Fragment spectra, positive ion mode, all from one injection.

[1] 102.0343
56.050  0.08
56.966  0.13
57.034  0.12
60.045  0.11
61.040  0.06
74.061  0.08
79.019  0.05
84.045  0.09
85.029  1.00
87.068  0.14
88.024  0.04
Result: Unknown. Retention time: 447 s.

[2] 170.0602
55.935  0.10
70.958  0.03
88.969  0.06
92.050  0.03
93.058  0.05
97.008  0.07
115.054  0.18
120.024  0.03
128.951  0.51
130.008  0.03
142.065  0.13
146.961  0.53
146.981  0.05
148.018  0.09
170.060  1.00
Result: The ion is C11H8NO+. Retention time: 360 s.

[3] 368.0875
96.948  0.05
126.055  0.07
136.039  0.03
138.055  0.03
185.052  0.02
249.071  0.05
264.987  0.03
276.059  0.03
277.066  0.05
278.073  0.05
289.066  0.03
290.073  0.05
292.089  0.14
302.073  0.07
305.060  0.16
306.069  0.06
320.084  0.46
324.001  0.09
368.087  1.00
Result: Small ions: 138.055 C7H8NO2+, 126.055 C6H8NO2+. Retention time: 390 s.

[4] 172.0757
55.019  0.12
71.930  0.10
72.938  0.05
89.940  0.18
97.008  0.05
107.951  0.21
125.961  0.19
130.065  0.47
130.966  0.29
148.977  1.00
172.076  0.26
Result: Tentatively Indole-3-propionic acid, O=C(O)CCc1c[nH]c2ccccc12 (C11H11NO2, [M+H-H2O]+). Much of the strong signal is not assigned to this ion. Retention time: 383 s.

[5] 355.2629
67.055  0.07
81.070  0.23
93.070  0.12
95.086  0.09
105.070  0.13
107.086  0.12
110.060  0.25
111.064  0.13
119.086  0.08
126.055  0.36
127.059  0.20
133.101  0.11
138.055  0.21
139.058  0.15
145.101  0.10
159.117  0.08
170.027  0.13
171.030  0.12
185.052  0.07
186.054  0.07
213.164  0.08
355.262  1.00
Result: The ion is C24H35O2+. This scan alone may not settle the call. Retention time: 369 s.

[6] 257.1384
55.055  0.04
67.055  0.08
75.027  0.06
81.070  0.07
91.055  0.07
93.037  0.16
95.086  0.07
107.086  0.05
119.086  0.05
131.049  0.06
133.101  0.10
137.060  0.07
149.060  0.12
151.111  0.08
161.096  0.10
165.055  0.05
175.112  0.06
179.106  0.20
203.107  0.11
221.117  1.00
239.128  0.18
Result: Likely formula C13H20O5 ([M+H]+, ion C13H21O5+). Retention time: 360 s.
Annotated peaks: 239.128 = C13H19O4+ (H2O lost); 221.117 = C13H17O3+ (2 H2O lost); 203.107 = C13H15O2+ (3 H2O lost); 179.106 = C11H15O2+ (C2H6O3 lost); 175.112 = C12H15O+ (CH6O4 lost); 161.096 = C11H13O+ (C2H8O4 lost); 151.111 = C10H15O+; 137.060 = C8H9O2+; 133.101 = C10H13+; 131.049 = C9H7O+; 119.086 = C9H11+; 107.086 = C8H11+; 95.086 = C7H11+; 91.055 = C7H7+; 81.070 = C6H9+; 67.055 = C5H7+; 55.055 = C4H7+

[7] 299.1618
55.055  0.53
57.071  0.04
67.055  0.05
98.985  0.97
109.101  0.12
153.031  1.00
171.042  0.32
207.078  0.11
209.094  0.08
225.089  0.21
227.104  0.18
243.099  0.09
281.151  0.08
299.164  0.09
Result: Likely formula C12H27O6P ([M+H]+, ion C12H28O6P+). Class: Organic phosphoric acids and derivatives. Retention time: 356 s.
Candidates for C12H27O6P [M+H]+, with the chance of each: butyl bis(3-hydroxybutyl) phosphate, CCCCOP(=O)(OCCC(C)O)OCCC(C)O (0.16); CCCCOP(=O)(OCC(O)CC)OCC(O)CC (in silico) (0.05); none of these (0.79)
Annotated peaks: 299.164 = C12H28O6P+ (precursor); 227.104 = C8H20O5P+ (C4H8O lost); 225.089 = C8H18O5P+ (C4H10O lost); 209.094 = C8H18O4P+ (C4H10O2 lost); 171.042 = C4H12O5P+; 153.031 = C4H10O4P+; 109.101 = C8H13+; 98.985 = H4O4P+; 67.055 = C5H7+; 57.071 = C4H9+; 55.055 = C4H7+

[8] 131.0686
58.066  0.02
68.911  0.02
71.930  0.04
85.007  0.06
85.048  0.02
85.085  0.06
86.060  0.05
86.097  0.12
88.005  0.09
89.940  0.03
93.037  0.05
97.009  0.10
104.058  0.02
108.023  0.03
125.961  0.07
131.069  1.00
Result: Mass differences fit HCN to 104.058. Small ions: 86.060 C4H8NO+, 58.066 C3H8N+. Retention time: 382 s.

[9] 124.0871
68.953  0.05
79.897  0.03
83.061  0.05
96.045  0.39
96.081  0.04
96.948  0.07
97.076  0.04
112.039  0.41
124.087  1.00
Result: Tentative composition C6H10N3+. This spectrum alone may not be enough to confirm it. Retention time: 376 s.

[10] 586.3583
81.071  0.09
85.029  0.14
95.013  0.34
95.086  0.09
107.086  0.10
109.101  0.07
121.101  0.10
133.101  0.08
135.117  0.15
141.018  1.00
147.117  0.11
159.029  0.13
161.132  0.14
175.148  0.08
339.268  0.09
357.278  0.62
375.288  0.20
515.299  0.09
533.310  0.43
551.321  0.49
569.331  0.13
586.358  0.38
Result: [M+NH4]+ of C30H48O10; a weak lead is hyodeoxycholate 6-O-(beta-glucuronate), CC(CCC(=O)O)C1CCC2C3CC(OC4OC(C(=O)O)C(O)C(O)C4O)C4CC(O)CCC4(C)C3CCC12C or something close to it. Class: Steroids and steroid derivatives. Retention time: 455 s.
Candidates for C30H48O10 [M+NH4]+, with the chance of each: chenodeoxycholoyl-24-O-(beta-glucuronate), CC(CCC(=O)OC1OC(C(=O)O)C(O)C(O)C1O)C1CCC2C3C(O)CC4CC(O)CCC4(C)C3CCC12C (0.13); CC(CCC(=O)O)C1CCC2C3C(O)CC4CC(OC(=O)C(O)C(O)C(O)C(O)C=O)CCC4(C)C3CCC12C (in silico) (0.05); hyodeoxycholate 6-O-(beta-glucuronate), CC(CCC(=O)O)C1CCC2C3CC(OC4OC(C(=O)O)C(O)C(O)C4O)C4CC(O)CCC4(C)C3CCC12C (0.04); hyodeoxycholoyl-24-O-(beta-glucuronate), CC(CCC(=O)OC1OC(C(=O)O)C(O)C(O)C1O)C1CCC2C3CC(O)C4CC(O)CCC4(C)C3CCC12C (0.03); none of these (0.75)
Annotated peaks: 586.358 = C30H52NO10+ (precursor); 175.148 = C13H19+; 161.132 = C12H17+; 159.029 = C6H7O5+; 147.117 = C11H15+; 141.018 = C6H5O4+; 135.117 = C10H15+; 133.101 = C10H13+; 121.101 = C9H13+; 109.101 = C8H13+; 107.086 = C8H11+; 95.086 = C7H11+; 95.013 = C5H3O2+; 85.029 = C4H5O2+; 81.071 = C6H9+

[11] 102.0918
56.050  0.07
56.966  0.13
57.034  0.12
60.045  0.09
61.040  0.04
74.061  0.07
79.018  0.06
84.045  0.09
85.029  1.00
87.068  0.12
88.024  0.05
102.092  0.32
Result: Tentative composition C5H12NO+. Much of the strong signal is not assigned to this ion. Retention time: 375 s.

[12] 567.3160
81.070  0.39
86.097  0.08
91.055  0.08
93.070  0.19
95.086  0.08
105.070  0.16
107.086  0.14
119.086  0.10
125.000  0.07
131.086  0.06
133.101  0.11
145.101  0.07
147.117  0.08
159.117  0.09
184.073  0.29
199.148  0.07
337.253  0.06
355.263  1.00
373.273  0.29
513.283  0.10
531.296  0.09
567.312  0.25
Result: The ion is C30H47O10+. Another ion of the same compound would help confirm this. Retention time: 368 s.

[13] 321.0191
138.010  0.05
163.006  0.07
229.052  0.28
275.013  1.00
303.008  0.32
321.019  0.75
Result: [M+H]+ of C15H10Cl2N2O2, probably lorazepam, O=C1Nc2ccc(Cl)cc2C(c2ccccc2Cl)=NC1O. Retention time: 415 s.

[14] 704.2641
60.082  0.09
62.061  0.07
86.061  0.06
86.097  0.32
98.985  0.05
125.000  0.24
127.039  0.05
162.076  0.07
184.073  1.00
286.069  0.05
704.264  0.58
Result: Small ions: 127.039 C6H7O3+, 86.097 C5H12N+, 86.061 C4H8NO+. Retention time: 387 s.

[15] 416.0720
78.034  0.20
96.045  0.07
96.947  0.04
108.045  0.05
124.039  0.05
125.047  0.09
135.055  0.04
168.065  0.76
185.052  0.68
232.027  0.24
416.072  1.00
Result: Tentative composition C16H16F2N3O6S+. Class: Benzimidazoles. Retention time: 364 s.
Annotated peaks: 416.072 = C16H16F2N3O6S+ (precursor); 135.055 = C7H7N2O+; 125.047 = C6H7NO2+•; 124.039 = C6H6NO2+; 108.045 = C6H6NO+

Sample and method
Source: Homo sapiens
Study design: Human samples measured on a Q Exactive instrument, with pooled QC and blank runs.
Method: Q Exactive
Data set: data grenoble-08-06-2020-blabla
Tags: chu
Accession: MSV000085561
